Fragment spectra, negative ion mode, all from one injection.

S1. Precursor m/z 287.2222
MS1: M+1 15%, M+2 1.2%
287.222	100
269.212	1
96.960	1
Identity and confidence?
The ion is C16H31O4-. Retention time: 275 s. Collision energy 30.

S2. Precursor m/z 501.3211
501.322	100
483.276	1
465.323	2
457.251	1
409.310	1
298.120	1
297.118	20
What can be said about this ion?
Tentative composition C30H45O6-. A better scan would help confirm this. The spectrum may be mixed. Retention time: 275 s. Collision energy 30.

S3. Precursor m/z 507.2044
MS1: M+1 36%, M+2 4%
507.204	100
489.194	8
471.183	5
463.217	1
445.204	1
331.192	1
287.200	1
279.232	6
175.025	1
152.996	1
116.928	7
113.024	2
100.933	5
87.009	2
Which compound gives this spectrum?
Losses from the precursor: H2O to 489.194, 2 H2O to 471.183. Fragments with one fitting formula: 113.024 C5H5O3-, 87.009 C3H3O3-. Commonly read as 113.024 (hexuronic acid or hexose fragment), though other structures fit. Retention time: 273 s. Collision energy 30.

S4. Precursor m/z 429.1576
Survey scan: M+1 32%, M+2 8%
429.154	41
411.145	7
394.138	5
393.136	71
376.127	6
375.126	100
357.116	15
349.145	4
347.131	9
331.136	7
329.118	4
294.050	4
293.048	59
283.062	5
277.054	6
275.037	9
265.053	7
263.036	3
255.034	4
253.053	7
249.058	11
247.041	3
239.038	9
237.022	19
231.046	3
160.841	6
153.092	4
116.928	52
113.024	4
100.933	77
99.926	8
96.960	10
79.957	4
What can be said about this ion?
Losses from the precursor: 2 H2O to 393.136, 3 H2O to 375.126. Retention time: 269 s. Collision energy 30.

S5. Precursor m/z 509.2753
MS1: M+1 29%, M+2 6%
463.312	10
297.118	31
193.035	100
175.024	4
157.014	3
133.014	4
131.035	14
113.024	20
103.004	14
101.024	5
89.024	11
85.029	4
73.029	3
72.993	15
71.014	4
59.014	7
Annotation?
Candidate ion formulas, none certain: C27H41O9-, score 0.67. If right, neutral C27H42O9, [M-H]-. If C27H41O9-: fragment formulas: 297.118 C11H21O9-, 193.035 C6H9O7-, 175.024 C6H7O6-, 131.035 C5H7O4-, 113.024 C5H5O3-, 103.004 C3H3O4-, 101.024 C4H5O3-, 89.024 C3H5O3-, 72.993 C2HO3-, 59.014 C2H3O2-. Retention time: 264 s. Collision energy 30.

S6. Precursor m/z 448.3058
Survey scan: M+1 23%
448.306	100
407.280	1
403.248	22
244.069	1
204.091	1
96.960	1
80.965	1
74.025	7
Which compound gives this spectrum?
Tentative composition C26H42NO5-. Estimated probability 0.78. Retention time: 274 s. Collision energy 30.
Possible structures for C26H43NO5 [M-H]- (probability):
  glycodeoxycholic acid, CC(CCC(=O)NCC(=O)O)C1CCC2C3CCC4CC(O)CCC4(C)C3CC(O)C12C: 0.16
  Glycohyodeoxycholic acid, CC(CCC(=O)NCC(=O)O)C1CCC2C3CC(O)C4CC(O)CCC4(C)C3CCC12C: 0.07
  CC(CCC(=O)O)C1CCC2C3C(O)CC4CC(OC(=O)CN)CCC4(C)C3CCC12C: 0.04
  CC(CCC(=O)NCC(=O)O)C1CCC2C3C(O)CC4C(O)CCCC4(C)C3CCC12C: 0.03
  something else: 0.70
Peaks:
  m/z 74.025 C2H4NO2-
  m/z 403.248 C24H35O5- loss of C2H7N
  m/z 448.306 C26H42NO5- (precursor)

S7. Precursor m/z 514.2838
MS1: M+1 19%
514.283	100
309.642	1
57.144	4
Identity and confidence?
Tentative composition C26H44NO7S-. A better scan would help confirm this. Retention time: 275 s. Collision energy 30.

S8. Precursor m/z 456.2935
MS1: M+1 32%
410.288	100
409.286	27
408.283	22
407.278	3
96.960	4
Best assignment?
Losses from the precursor: CH2O2 to 410.288. Candidate ion formulas, none certain: C28H42NO2S-, score 0.20. Retention time: 273 s. Collision energy 30.

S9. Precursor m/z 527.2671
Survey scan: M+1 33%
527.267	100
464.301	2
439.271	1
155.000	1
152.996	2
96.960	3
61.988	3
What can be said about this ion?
The ion is C27H43O8S-. Another ion of the same compound would help confirm this. Retention time: 271 s. Collision energy 30.

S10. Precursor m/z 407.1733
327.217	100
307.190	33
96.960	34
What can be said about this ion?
Ion C18H31O8S-, likely [M-H]- of C18H32O8S; structure open. A better scan would help confirm this. Estimated probability 0.81. The spectrum may be mixed. Retention time: 266 s. Collision energy 30.
Peaks:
  m/z 96.960 HO4S-
  m/z 307.190 C18H27O4- loss of H4O4S
  m/z 327.217 C18H31O5- loss of SO3

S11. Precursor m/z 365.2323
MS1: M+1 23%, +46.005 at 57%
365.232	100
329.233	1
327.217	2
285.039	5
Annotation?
Tentative composition C21H33O5-. Retention time: 264 s. Collision energy 30.

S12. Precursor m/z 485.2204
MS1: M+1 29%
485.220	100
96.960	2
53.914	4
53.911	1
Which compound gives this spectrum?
Tentative composition C24H37O8S-. Retention time: 264 s. Collision energy 30.

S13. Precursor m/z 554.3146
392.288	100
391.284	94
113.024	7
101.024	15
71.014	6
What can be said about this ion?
Ion C29H48NO7S-, likely [M-H]- of C29H49NO7S; structure open. A better scan would help confirm this. Estimated probability 0.77. The spectrum may be mixed. Retention time: 263 s. Collision energy 30.
Peaks:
  m/z 71.014 C3H3O2-
  m/z 101.024 C4H5O3-
  m/z 113.024 C5H5O3-
  m/z 391.284 C24H39O4-

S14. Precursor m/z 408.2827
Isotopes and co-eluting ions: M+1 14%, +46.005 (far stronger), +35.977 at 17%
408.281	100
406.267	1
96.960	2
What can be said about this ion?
The ion is C24H39O5-. The selected precursor is its M+1 isotope peak. Retention time: 272 s. Collision energy 30.

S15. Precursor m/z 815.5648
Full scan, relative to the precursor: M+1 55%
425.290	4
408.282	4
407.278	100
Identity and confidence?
The ion is C48H79O10-. A better scan would help confirm this. Retention time: 276 s. Collision energy 30.

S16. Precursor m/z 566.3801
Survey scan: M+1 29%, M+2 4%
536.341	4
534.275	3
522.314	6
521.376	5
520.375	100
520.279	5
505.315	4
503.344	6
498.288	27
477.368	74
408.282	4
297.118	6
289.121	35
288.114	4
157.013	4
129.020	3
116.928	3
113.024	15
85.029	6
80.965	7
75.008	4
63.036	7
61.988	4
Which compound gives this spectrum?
Tentative composition C30H52N3O7-. Estimated probability 0.78. Retention time: 265 s. Collision energy 30.
Peaks:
  m/z 85.029 C4H5O2-
  m/z 113.024 C5H5O3-
  m/z 157.013 C6H5O5-
  m/z 289.121 C18H15N3O-•
  m/z 477.368 C28H49N2O4- loss of C2H3NO3
  m/z 520.375 C29H50N3O5- loss of CH2O2

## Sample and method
Source: Mus musculus
Instrument: Thermo Orbitrap Exploris 120
Strain: C57BL/6J
Dose: 24 mg/kg
Time: 8 weeks
Treatment: sodium fluoride (gavage)
Material: ileal contents
Extract: 80% methanol-water
Study: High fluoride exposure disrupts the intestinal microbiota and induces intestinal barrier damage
